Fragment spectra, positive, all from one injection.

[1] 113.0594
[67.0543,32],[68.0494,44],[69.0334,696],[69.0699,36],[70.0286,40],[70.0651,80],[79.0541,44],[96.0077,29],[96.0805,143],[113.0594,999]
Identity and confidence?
Low-mass fragments fit 79.0541 C6H7+, 70.0286 C3H4NO+, 69.0699 C5H9+, 69.0334 C4H5O+, 68.0494 C4H6N+. No confident formula. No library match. RT = 4.4 min

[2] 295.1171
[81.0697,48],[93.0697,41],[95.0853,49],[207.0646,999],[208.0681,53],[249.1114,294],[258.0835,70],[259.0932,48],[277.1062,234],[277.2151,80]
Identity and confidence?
[M+H]+ of C15H18O6; a weak lead is COc1c(C)c2c(c(O)c1CCC(C)C(=O)O)C(=O)OC2 or something close to it. RT = 4.4 min.
Chance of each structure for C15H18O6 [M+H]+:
  COc1c(C)c2c(c(O)c1CCC(C)C(=O)O)C(=O)OC2 (22%)
  none of these (78%)
Peak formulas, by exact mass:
  277.1062 C15H17O5+ (H2O lost)
  249.1114 C14H17O4+ (CH2O2 lost)
  207.0646 C11H11O4+ (C4H8O2 lost)
  95.0853 C7H11+
  93.0697 C7H9+
  81.0697 C6H9+

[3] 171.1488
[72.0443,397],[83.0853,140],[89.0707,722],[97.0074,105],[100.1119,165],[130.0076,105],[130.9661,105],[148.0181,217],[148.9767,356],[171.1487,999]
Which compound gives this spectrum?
[M+H]+ of C9H18N2O; a weak lead is 3-Cyclohexyl-1,1-dimethylurea, CN(C)C(=O)NC1CCCCC1 or something close to it. RT = 4.4 min.
Chance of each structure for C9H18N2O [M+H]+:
  3-Cyclohexyl-1,1-dimethylurea, CN(C)C(=O)NC1CCCCC1 (47%)
  none of these (53%)
Peak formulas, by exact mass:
  171.1487 C9H19N2O+ precursor
  100.1119 C6H14N+ (C3H5NO lost)
  89.0707 C3H9N2O+ (C6H10 lost)
  83.0853 C6H11+ (C3H8N2O lost)
  72.0443 C3H6NO+ (C6H13N lost)

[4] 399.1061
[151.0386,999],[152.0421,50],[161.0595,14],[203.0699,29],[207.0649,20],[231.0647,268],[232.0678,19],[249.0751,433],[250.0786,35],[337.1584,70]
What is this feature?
[M+H]+ of C21H18O8; a weak lead is Mitorubrinol, Cc1cc(O)cc(O)c1C(=O)OC1(C)C(=O)C=C2C=C(C=CCO)OC=C2C1=O or something close to it. RT = 4.4 min.
Chance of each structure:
  Mitorubrinol, Cc1cc(O)cc(O)c1C(=O)OC1(C)C(=O)C=C2C=C(C=CCO)OC=C2C1=O as [M+H]+ (40%)
  Montagnuphilone A, Cc1cc(O)cc(O)c1C(=O)OC1CC2=C(COC(C=CC(=O)O)=C2)C(=O)C1(C)O as [M+H-H2O]+ (4%)
  none of these (56%)
Peak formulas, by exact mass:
  249.0751 C13H13O5+
  231.0647 C13H11O4+
  151.0386 C8H7O3+

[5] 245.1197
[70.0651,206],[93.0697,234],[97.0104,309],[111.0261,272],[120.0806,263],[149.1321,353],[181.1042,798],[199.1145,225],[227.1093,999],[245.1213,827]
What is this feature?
Precursor loses H2O to 227.1093, CH2O2 to 199.1145, CH2O2 + H2O to 181.1042. Low-mass fragments fit 149.1321 C11H17+, 93.0697 C7H9+. No confident formula. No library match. RT = 4.5 min

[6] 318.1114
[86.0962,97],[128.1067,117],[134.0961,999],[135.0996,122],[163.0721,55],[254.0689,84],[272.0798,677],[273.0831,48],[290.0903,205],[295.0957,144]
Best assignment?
Low-mass fragments fit 134.0961 C9H12N+, 128.1067 C7H14NO+, 86.0962 C5H12N+. No confident formula. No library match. RT = 4.5 min

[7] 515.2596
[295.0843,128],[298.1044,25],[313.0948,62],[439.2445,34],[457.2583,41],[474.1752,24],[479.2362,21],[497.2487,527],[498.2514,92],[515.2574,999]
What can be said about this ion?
Likely formula C27H40O8 ([M+Na]+, ion C27H40NaO8+). RT = 4.5 min.
Peak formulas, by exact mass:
  515.2574 C27H40NaO8+ precursor
  497.2487 C27H38NaO7+ (H2O lost)
  457.2583 C27H37O6+ (H3NaO2 lost)
  439.2445 C25H36NaO5+ (C2H4O3 lost)

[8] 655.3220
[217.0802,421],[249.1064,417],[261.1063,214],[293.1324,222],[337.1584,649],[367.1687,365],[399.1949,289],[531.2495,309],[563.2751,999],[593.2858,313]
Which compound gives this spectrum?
No confident formula. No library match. RT = 4.5 min

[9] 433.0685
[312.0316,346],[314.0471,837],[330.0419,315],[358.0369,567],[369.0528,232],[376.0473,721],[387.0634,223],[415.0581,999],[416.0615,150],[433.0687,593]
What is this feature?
Reads as iron adduct ion (FeC18H21N2O7+). RT = 4.5 min

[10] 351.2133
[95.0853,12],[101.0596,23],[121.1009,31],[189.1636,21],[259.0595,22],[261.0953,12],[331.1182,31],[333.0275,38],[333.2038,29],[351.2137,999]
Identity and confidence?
Likely formula C18H32O5 ([M+Na]+, ion C18H32NaO5+). A better scan would help confirm this. RT = 4.5 min.
Peak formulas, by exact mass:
  351.2137 C18H32NaO5+ precursor
  333.2038 C18H30NaO4+ (H2O lost)
  189.1636 C14H21+
  121.1009 C9H13+
  101.0596 C5H9O2+
  95.0853 C7H11+

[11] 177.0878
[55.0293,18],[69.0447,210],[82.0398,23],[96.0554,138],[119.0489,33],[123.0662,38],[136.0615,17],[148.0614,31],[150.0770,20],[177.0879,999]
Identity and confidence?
Likely formula C7H8N6 ([M+H]+, ion C7H9N6+). RT = 4.5 min.
Peak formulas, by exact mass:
  177.0879 C7H9N6+ precursor
  150.0770 C6H8N5+ (HCN lost)
  148.0614 C6H6N5+ (CH3N lost)
  136.0615 C5H6N5+ (C2H3N lost)
  123.0662 C5H7N4+ (C2H2N2 lost)
  96.0554 C4H6N3+ (C3H3N3 lost)
  82.0398 C3H4N3+ (C4H5N3 lost)
  69.0447 C3H5N2+
  55.0293 C2H3N2+

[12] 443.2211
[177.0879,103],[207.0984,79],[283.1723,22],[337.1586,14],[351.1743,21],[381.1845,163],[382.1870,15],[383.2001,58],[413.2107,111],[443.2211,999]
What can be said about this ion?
[M+Na]+ of C16H32N6O7; a weak lead is COCOCN(COC)c1nc(N(COC)COC)nc(N(COC)COC)n1 or something close to it. RT = 4.5 min.
Chance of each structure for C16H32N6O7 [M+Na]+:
  COCOCN(COC)c1nc(N(COC)COC)nc(N(COC)COC)n1 (20%)
  COCN(COC)c1nc(N(COC)COC)nc(N(COC)COCCO)n1 (in silico) (4%)
  none of these (76%)
Peak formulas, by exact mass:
  443.2211 C16H32N6NaO7+ precursor
  413.2107 C15H30N6NaO6+ (CH2O lost)
  383.2001 C14H28N6NaO5+ (C2H4O2 lost)
  381.1845 C14H26N6NaO5+ (C2H6O2 lost)
  351.1743 C13H24N6NaO4+ (C3H8O3 lost)
  337.1586 C12H22N6NaO4+
  283.1723 C8H23N6O5+

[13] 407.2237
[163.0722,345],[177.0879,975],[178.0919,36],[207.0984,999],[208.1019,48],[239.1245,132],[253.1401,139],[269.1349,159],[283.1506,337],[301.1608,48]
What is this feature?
Likely formula C15H30N6O7 ([M+H]+, ion C15H31N6O7+). RT = 4.5 min.
Chance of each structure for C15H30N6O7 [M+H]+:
  COCOCN(COC)c1nc(N(CO)COC)nc(N(COC)COC)n1 (49%)
  none of these (51%)
Peak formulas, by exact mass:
  301.1608 C11H21N6O4+
  207.0984 C8H11N6O+
  177.0879 C7H9N6+
  163.0722 C6H7N6+

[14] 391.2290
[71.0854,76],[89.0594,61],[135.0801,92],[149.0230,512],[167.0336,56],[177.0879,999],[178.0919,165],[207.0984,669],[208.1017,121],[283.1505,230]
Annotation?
[M+H]+ of C15H30N6O6, probably Hexa(methoxymethyl)melamine, COCN(COC)c1nc(N(COC)COC)nc(N(COC)COC)n1. Class: Organonitrogen compounds. RT = 4.5 min.
Chance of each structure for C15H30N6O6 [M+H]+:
  Hexa(methoxymethyl)melamine, COCN(COC)c1nc(N(COC)COC)nc(N(COC)COC)n1 (76%)
  none of these (24%)
Peak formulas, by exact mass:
  207.0984 C8H11N6O+
  177.0879 C7H9N6+
  167.0336 C8H7O4+
  149.0230 C8H5O3+
  135.0801 C9H11O+
  89.0594 C4H9O2+
  71.0854 C5H11+

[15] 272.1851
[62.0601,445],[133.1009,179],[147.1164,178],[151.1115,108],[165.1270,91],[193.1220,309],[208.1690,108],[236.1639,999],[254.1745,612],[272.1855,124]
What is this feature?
A weak lead: NAE 12:2;O2, C14H25NO4, [M+H]+. RT = 4.6 min.
Peak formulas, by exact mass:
  272.1855 C14H26NO4+ precursor
  254.1745 C14H24NO3+ (H2O lost)
  236.1639 C14H22NO2+ (2 H2O lost)
  208.1690 C13H22NO+ (CH2O2 + H2O lost)
  193.1220 C12H17O2+ (C2H9NO2 lost)
  165.1270 C11H17O+
  151.1115 C10H15O+
  147.1164 C11H15+
  133.1009 C10H13+
  62.0601 C2H8NO+

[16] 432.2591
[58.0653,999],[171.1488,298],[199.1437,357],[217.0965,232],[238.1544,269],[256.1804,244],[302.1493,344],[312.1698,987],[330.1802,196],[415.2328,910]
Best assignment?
[M+NH4]+ of C22H30N4O4; a weak lead is Tentoxin, CC(C)CC1NC(=O)C(C)N(C)C(=O)CNC(=O)C(=Cc2ccccc2)N(C)C1=O or something close to it. Class: Carboxylic acids and derivatives. RT = 4.6 min.
Chance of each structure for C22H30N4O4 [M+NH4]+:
  Tentoxin, CC(C)CC1NC(=O)C(C)N(C)C(=O)CNC(=O)C(=Cc2ccccc2)N(C)C1=O (66%)
  none of these (34%)
Peak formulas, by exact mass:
  415.2328 C22H31N4O4+ (NH3 lost)
  330.1802 C18H24N3O3+
  312.1698 C18H22N3O2+
  302.1493 C16H20N3O3+
  256.1804 C16H22N3+
  238.1544 C12H20N3O2+
  217.0965 C12H13N2O2+
  199.1437 C10H19N2O2+
  171.1488 C9H19N2O+
  58.0653 C3H8N+

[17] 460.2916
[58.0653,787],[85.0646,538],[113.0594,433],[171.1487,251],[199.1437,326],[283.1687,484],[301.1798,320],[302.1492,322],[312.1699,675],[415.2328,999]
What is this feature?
Precursor loses C2H7N to 415.2328. Low-mass fragments fit 171.1487 C9H19N2O+, 113.0594 C6H9O2+, 85.0646 C5H9O+, 58.0653 C3H8N+. No confident formula. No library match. RT = 4.6 min

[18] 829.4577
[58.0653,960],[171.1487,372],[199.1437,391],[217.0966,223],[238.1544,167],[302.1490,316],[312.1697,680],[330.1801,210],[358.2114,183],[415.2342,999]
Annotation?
Tentative composition C44H61N8O8+. RT = 4.6 min.
Peak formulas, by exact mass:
  358.2114 C20H28N3O3+
  330.1801 C18H24N3O3+
  312.1697 C18H22N3O2+
  302.1490 C16H20N3O3+
  238.1544 C12H20N3O2+
  217.0966 C12H13N2O2+
  199.1437 C10H19N2O2+
  171.1487 C9H19N2O+
  58.0653 C3H8N+

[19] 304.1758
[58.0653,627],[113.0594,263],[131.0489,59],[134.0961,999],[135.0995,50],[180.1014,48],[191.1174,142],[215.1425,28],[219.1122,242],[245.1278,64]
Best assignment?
Tentative composition C14H26NO6+. RT = 4.6 min.
Peak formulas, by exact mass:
  131.0489 C9H7O+
  113.0594 C6H9O2+

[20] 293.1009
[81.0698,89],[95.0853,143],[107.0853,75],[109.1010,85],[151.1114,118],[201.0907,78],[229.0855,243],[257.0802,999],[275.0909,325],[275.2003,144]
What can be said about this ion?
[M+H]+ of C15H16O6, probably Altenuene, COc1cc(O)c2c(c1)C1=CC(O)C(O)CC1(C)OC2=O. RT = 4.6 min.
Chance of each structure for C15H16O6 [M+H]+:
  Altenuene, COc1cc(O)c2c(c1)C1=CC(O)C(O)CC1(C)OC2=O (84%)
  none of these (16%)
Peak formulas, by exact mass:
  275.0909 C15H15O5+ (H2O lost)
  257.0802 C15H13O4+ (2 H2O lost)
  229.0855 C14H13O3+ (CH2O2 + H2O lost)
  201.0907 C13H13O2+ (C2H4O4 lost)
  109.1010 C8H13+
  107.0853 C8H11+
  95.0853 C7H11+
  81.0698 C6H9+

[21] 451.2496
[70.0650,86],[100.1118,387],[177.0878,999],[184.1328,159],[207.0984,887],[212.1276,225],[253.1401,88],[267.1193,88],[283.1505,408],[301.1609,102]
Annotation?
Low-mass fragments fit 100.1118 C6H14N+, 70.0650 C4H8N+. No confident formula. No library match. RT = 4.6 min

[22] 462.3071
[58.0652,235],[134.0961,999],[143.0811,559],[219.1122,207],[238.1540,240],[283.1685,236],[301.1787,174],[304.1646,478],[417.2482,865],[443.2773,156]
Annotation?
Low-mass fragments fit 143.0811 C6H11N2O2+, 134.0961 C9H12N+, 58.0652 C3H8N+. No confident formula. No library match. RT = 4.6 min

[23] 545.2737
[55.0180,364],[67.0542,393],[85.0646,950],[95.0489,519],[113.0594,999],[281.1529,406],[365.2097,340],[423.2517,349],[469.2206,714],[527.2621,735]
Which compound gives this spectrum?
Tentative composition C30H41O9+. RT = 4.7 min.
Peak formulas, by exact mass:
  527.2621 C30H39O8+ (H2O lost)
  469.2206 C27H33O7+ (C3H8O2 lost)
  423.2517 C27H35O4+
  365.2097 C24H29O3+
  281.1529 C19H21O2+
  113.0594 C6H9O2+
  95.0489 C6H7O+
  85.0646 C5H9O+
  67.0542 C5H7+
  55.0180 C3H3O+

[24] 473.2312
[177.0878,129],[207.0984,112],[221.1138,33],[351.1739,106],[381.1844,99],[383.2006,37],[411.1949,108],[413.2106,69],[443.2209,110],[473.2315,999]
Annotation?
Tentative composition C17H34N6NaO8+. RT = 4.7 min.
Peak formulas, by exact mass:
  473.2315 C17H34N6NaO8+ precursor
  443.2209 C16H32N6NaO7+ (CH2O lost)
  413.2106 C15H30N6NaO6+ (C2H4O2 lost)
  411.1949 C15H28N6NaO6+ (C2H6O2 lost)
  383.2006 C14H28N6NaO5+ (C3H6O3 lost)
  381.1844 C14H26N6NaO5+ (C3H8O3 lost)

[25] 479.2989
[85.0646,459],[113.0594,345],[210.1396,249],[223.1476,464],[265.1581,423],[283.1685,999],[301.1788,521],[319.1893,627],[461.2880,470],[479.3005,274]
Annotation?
Likely formula C27H42O7 ([M+H]+, ion C27H43O7+). Class: Steroids and steroid derivatives. RT = 4.7 min.
Peak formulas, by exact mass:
  479.3005 C27H43O7+ precursor
  461.2880 C27H41O6+ (H2O lost)
  319.1893 C19H27O4+
  301.1788 C19H25O3+
  223.1476 C17H19+
  210.1396 C16H18+•
  113.0594 C6H9O2+
  85.0646 C5H9O+

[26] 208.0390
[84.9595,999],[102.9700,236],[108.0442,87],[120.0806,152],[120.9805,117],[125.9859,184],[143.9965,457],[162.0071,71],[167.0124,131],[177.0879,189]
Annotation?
No confident formula. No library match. RT = 4.7 min

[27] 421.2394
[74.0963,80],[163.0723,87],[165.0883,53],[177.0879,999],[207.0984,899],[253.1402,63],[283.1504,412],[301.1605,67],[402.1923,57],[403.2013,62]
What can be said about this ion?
[M+H]+ of C16H32N6O7, probably COCOCN(COC)c1nc(N(COC)COC)nc(N(COC)COC)n1. Class: Organonitrogen compounds. RT = 4.7 min.
Chance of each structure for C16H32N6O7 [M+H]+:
  COCOCN(COC)c1nc(N(COC)COC)nc(N(COC)COC)n1 (73%)
  none of these (27%)
Peak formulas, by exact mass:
  301.1605 C11H21N6O4+
  207.0984 C8H11N6O+
  177.0879 C7H9N6+
  165.0883 C6H9N6+
  163.0723 C6H7N6+
  74.0963 C4H12N+

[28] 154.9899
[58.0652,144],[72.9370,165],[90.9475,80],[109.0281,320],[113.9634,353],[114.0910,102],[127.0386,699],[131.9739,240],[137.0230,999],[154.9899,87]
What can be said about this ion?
Reads as iron adduct ion (FeC4H7N2O+). A better scan would help confirm this. RT = 4.7 min

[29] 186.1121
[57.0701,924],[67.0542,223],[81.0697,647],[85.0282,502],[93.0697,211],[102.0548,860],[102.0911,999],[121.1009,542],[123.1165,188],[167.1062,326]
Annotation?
Likely formula C9H15NO3 ([M+H]+, ion C9H16NO3+). RT = 4.7 min.
Chance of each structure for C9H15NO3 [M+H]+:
  CC(=O)CC(=O)NC(=O)CC(C)C (in silico) (7%)
  2-methyl-N-(3-oxobutanoyl)butanamide, CCC(C)C(=O)NC(=O)CC(C)=O (6%)
  N-(3-oxobutanoyl)pentanamide, CCCCC(=O)NC(=O)CC(C)=O (4%)
  none of these (83%)
Peak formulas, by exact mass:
  102.0911 C5H12NO+ (C4H4O2 lost)
  102.0548 C4H8NO2+ (C5H8O lost)
  93.0697 C7H9+ (C2H7NO3 lost)
  85.0282 C4H5O2+
  81.0697 C6H9+
  67.0542 C5H7+
  57.0701 C4H9+

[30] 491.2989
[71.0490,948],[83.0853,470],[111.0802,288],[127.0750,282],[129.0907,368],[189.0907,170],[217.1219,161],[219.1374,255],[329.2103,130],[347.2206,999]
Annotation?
Tentative composition C28H43O7+. RT = 4.8 min.
Peak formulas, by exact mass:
  347.2206 C21H31O4+
  329.2103 C21H29O3+
  219.1374 C14H19O2+
  217.1219 C14H17O2+
  189.0907 C12H13O2+
  129.0907 C7H13O2+
  127.0750 C7H11O2+
  111.0802 C7H11O+
  83.0853 C6H11+
  71.0490 C4H7O+

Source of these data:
Organism: Alternaria
Acquired on: Q Exactive
Extract: ethyl acetate
Time: 3 weeks
Material: fungal culture extract
Method: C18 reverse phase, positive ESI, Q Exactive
Data set: Chemical and Genetic Fungal Diversity
MassIVE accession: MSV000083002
